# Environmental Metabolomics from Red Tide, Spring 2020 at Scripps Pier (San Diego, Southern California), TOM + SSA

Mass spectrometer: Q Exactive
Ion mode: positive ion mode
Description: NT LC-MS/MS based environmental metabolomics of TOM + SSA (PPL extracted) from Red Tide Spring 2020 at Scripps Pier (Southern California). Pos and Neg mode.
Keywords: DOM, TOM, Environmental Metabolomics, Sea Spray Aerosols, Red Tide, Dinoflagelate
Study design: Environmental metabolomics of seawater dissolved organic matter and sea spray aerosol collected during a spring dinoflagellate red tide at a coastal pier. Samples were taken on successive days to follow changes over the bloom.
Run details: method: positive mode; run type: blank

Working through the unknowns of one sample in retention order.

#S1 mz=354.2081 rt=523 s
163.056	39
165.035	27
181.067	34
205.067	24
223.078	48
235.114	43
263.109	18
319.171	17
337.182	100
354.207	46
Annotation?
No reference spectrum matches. Formula: undetermined. Neutral losses: NH3 to 337.182.

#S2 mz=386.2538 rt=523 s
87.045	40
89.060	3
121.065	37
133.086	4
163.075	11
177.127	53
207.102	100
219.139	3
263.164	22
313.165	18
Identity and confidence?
[M+NH4]+ of C20H32O6, probably Cc1cc(CCC(=O)OCCOCCOCCO)cc(C(C)(C)C)c1O. Likely class: Benzene and substituted derivatives. (p = 0.80).
Ranked candidates for C20H32O6 [M+NH4]+: 80% Cc1cc(CCC(=O)OCCOCCOCCO)cc(C(C)(C)C)c1O; 20% none of these

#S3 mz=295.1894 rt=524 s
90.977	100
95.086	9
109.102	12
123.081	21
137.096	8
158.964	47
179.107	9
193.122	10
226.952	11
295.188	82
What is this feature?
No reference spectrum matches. Formula: undetermined. By mass alone: 137.096 C9H13O+, 123.081 C8H11O+, 109.102 C8H13+, 95.086 C7H11+.

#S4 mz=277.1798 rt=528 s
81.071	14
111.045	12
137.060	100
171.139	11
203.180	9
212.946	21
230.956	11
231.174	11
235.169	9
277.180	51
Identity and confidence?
The ion is C17H25O3+. A better scan would help confirm this. (p = 0.97).
Ranked candidates for C17H24O3 [M+H]+: 6% (3-formyl-7,11-dimethyldodeca-1,3,6,10-tetraenyl) acetate, CC(=O)OC=CC(C=O)=CCC=C(C)CCC=C(C)C; 5% shogaol, CCCCCC=CC(=O)CCc1ccc(O)c(OC)c1; 89% none of these

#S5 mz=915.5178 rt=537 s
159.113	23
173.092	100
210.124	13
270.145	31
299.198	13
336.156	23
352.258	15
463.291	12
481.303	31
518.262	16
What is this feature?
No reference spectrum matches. Formula: undetermined. By mass alone: 173.092 C7H13N2O3+, 159.113 C7H15N2O2+.

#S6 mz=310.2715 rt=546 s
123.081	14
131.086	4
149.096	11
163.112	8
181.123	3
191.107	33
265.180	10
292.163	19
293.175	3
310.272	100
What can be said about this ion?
The ion is C17H37NNaO2+. This ion alone may not settle the call.

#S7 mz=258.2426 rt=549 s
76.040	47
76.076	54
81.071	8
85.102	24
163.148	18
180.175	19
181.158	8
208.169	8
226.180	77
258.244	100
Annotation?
The ion is C15H32NO2+. (p = 0.92)

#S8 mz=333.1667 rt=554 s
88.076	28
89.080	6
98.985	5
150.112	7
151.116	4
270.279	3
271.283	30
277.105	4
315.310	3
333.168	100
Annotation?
Tentative composition C17H26NaO5+. This ion alone may not settle the call.

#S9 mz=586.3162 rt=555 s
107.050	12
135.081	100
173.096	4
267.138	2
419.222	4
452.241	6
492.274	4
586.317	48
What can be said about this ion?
Peaks explained: 419.222 C27H31O4+, 135.081 C9H11O+, 107.050 C7H7O+. [M+NH4]+ of C36H40O6; best candidate, uncertain: CC(C)(c1ccc(O)cc1)c1ccc(OCC(O)COc2ccc(C(C)(C)c3ccc(OCC4CO4)cc3)cc2)cc1. Likely class: Benzene and substituted derivatives. (p = 0.54).
Ranked candidates for C36H40O6 [M+NH4]+: 54% CC(C)(c1ccc(O)cc1)c1ccc(OCC(O)COc2ccc(C(C)(C)c3ccc(OCC4CO4)cc3)cc2)cc1; 12% CC1(C)c2ccc(cc2)OCC(O)COc2ccc(cc2)C(C)(C)c2ccc(cc2)OCC(O)COc2ccc1cc2; 34% none of these

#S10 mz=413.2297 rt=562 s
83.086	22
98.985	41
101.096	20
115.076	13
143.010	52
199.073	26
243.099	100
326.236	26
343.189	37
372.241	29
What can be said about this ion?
C18H38O8P+; most likely C18H37O8P as [M+H]+. No structure assigned. Likely class: Organic phosphoric acids and derivatives. (p = 0.89)

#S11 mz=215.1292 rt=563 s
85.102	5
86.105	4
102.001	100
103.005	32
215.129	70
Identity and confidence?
[M+H]+ of C11H19NOS, probably Octhilinone, CCCCCCCCn1sccc1=O. The selected precursor is its M+1 isotope peak. (p = 0.86)

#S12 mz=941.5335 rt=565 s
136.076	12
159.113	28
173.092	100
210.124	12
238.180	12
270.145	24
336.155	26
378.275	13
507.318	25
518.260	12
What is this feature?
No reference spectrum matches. Formula: undetermined. By mass alone: 173.092 C7H13N2O3+, 136.076 C8H10NO+.

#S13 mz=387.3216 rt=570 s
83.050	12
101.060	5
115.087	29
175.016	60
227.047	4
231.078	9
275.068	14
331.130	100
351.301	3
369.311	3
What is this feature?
Peaks explained: 115.087 C5H11N2O+, 101.060 C5H9O2+, 83.050 C5H7O+. The ion is C21H43N2O4+. Much of the strong signal is not assigned to this ion.

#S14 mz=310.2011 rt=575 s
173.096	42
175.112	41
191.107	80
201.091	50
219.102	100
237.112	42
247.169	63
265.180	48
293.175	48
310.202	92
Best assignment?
C17H28NO4+; most likely C17H24O4 as [M+NH4]+. No structure assigned. (p = 0.86)

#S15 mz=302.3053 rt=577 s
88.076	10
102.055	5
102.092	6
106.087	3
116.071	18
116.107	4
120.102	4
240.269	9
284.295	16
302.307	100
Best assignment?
Assigned ions: 284.295 C18H38NO+, 240.269 C16H34N+. The ion is C18H40NO2+. (p = 1.00)

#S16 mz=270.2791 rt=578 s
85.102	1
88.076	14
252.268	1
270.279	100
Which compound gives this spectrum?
C17H36NO+; most likely C17H35NO as [M+H]+. No structure assigned. (p = 0.90).
Ranked candidates for C17H35NO [M+H]+: 28% Capsi-amide, CC(=O)NCCCCCCCCCCCCC(C)C; 72% none of these

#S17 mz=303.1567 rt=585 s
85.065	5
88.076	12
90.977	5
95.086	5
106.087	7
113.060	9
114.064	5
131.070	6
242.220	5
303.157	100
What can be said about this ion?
C16H24NaO4+; most likely C16H24O4 as [M+Na]+. No structure assigned.

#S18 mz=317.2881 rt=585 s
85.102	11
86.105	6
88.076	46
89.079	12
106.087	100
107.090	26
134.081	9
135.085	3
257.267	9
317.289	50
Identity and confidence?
[M+H]+ of C18H37NO3; a weak lead is N,N-bis(2-hydroxyethyl)tetradecanamide, CCCCCCCCCCCCCC(=O)N(CCO)CCO or something close to it. Likely class: Fatty Acyls. The selected precursor is its M+1 isotope peak. (p = 0.57)

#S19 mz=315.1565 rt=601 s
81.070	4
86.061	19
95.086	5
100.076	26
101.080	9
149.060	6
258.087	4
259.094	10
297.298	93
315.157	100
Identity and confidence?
The ion is C17H24NaO4+. This ion alone may not settle the call.

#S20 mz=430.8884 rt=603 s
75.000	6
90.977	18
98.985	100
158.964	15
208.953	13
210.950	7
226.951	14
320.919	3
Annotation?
Likely inorganic or metal-containing ion. (p = 0.80)

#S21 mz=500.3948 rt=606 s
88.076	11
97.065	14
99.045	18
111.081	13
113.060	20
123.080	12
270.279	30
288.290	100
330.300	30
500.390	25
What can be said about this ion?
Tentative composition C28H54NO6+. (p = 0.82)

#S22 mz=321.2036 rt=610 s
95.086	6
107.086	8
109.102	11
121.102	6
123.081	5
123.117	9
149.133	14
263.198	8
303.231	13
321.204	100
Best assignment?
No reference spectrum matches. Formula: undetermined. By mass alone: 149.133 C11H17+, 123.117 C9H15+, 109.102 C8H13+, 107.086 C8H11+, 95.086 C7H11+.

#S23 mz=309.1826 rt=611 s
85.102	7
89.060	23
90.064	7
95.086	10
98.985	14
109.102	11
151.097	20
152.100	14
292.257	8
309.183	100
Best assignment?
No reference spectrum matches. Formula: undetermined. By mass alone: 109.102 C8H13+, 95.086 C7H11+, 89.060 C4H9O2+, 85.102 C6H13+.

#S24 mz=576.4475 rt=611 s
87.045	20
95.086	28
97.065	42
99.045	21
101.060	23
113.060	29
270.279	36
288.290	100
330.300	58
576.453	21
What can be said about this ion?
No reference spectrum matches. Tentative formulas, best first: C31H62NO8+, score 0.76. If C31H62NO8+: fragments: 330.300 C19H40NO3+, 288.290 C17H38NO2+, 97.065 C6H9O+.

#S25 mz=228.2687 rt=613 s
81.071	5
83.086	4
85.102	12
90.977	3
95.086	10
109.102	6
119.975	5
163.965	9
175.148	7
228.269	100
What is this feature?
Tentative composition C15H34N+. The call may need more than this one scan.

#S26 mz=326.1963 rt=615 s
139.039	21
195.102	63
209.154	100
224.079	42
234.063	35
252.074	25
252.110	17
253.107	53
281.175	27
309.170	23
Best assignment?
C17H28NO5+; most likely C17H24O5 as [M+NH4]+. No structure assigned. (p = 0.82)

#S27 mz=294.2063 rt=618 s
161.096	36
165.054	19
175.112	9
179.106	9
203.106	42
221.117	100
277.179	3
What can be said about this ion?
The ion is C17H28NO3+.

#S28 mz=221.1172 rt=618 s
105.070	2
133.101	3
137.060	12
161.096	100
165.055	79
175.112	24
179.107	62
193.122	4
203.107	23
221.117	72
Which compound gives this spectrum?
Fragment formulas: 165.055 C9H9O3+, 161.096 C11H13O+. C13H17O3+; most likely C13H16O3 as [M+H]+. No structure assigned. (p = 0.82).
Ranked candidates for C13H16O3 [M+H]+: 29% CC(=O)C=CC12OC1(C)C=CC(=O)C2(C)C; 5% 7-tert-butyl-1-oxaspiro[4.5]deca-6,9-diene-2,8-dione, CC(C)(C)C1=CC2(C=CC1=O)CCC(=O)O2; 66% none of these

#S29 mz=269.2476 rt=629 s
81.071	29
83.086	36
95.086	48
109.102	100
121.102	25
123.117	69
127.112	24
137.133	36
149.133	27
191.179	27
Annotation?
C17H33O2+; most likely C17H32O2 as [M+H]+. No structure assigned. (p = 0.83)

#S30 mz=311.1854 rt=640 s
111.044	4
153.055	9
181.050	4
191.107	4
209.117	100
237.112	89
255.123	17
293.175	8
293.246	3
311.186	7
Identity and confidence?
C17H27O5+; most likely C17H26O5 as [M+H]+. No structure assigned. (p = 0.83)

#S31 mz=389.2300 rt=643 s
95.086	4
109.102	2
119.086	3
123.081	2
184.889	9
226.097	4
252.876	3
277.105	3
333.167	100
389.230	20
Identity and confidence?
C21H34NaO5+; most likely C21H34O5 as [M+Na]+. No structure assigned.

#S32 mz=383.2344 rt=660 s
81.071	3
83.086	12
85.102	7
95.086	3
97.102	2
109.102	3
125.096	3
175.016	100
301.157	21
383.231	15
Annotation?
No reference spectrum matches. Tentative formulas, best first: C21H36O4P+, score 0.85. Top candidate: [M+H]+ of C21H35O4P. If C21H36O4P+: main product ions: 301.157 C15H26O4P+, 175.016 C6H8O4P+, 85.102 C6H13+, 83.086 C6H11+.

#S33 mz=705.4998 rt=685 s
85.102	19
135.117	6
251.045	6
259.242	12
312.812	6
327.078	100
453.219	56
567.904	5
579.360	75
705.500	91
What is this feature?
Assigned ions: 579.360 C36H52O4P+, 453.219 C27H34O4P+, 327.078 C18H16O4P+, 85.102 C6H13+. Tentative composition C45H70O4P+. (p = 0.67).
Ranked candidates for C45H69O4P [M+H]+: 9% tris(2-nonylphenyl) phosphate, CCCCCCCCCc1ccccc1OP(=O)(Oc1ccccc1CCCCCCCCC)Oc1ccccc1CCCCCCCCC; 7% tris[2-(7-methyloctyl)phenyl] phosphate, CC(C)CCCCCCc1ccccc1OP(=O)(Oc1ccccc1CCCCCCC(C)C)Oc1ccccc1CCCCCCC(C)C; 7% tris(4-nonylphenyl) phosphate, CCCCCCCCCc1ccc(OP(=O)(Oc2ccc(CCCCCCCCC)cc2)Oc2ccc(CCCCCCCCC)cc2)cc1; 4% CCCCCCC(C)(C)c1ccc(OP(=O)(Oc2ccc(C(C)(C)CCCCCC)cc2)Oc2ccc(C(C)(C)CCCCCC)cc2)cc1 (in silico); 73% none of these

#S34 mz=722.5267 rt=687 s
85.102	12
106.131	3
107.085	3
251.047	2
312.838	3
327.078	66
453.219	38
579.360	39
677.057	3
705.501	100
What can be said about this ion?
Tentative composition C45H73NO4P+. (p = 0.51).
Ranked candidates for C45H69O4P [M+NH4]+: 20% tris(4-nonylphenyl) phosphate, CCCCCCCCCc1ccc(OP(=O)(Oc2ccc(CCCCCCCCC)cc2)Oc2ccc(CCCCCCCCC)cc2)cc1; 5% tris(2-nonylphenyl) phosphate, CCCCCCCCCc1ccccc1OP(=O)(Oc1ccccc1CCCCCCCCC)Oc1ccccc1CCCCCCCCC; 3% (3-nonylphenyl) bis(4-nonylphenyl) phosphate, CCCCCCCCCc1ccc(OP(=O)(Oc2ccc(CCCCCCCCC)cc2)Oc2cccc(CCCCCCCCC)c2)cc1; 3% CC(C)CCCCCCc1ccc(OP(=O)(Oc2ccc(CCCCCCC(C)C)cc2)Oc2ccc(CCCCCCC(C)C)cc2)cc1 (in silico); 69% none of these
